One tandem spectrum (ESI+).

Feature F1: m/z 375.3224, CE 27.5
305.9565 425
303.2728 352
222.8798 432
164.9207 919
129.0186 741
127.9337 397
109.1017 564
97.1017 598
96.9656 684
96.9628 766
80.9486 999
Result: Tentative composition C20H43N2O4+. This ion alone may not settle the call. Much of the strong signal is not assigned to this ion. Retention time: 1.1 min.

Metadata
Sample origin: Homo sapiens
Mass spectrometer: Thermo Q Exactive Orbitrap
Sample metadata: extract: hexane phase (neutral lipids); material: adipose tissue; clinical group: healthy; chromatography: Reversed phase; Thermo Accucore C18 (150 x 2.1mm,2.6um); sample source: Abdominal WAT; extraction phase: HEX
Dataset: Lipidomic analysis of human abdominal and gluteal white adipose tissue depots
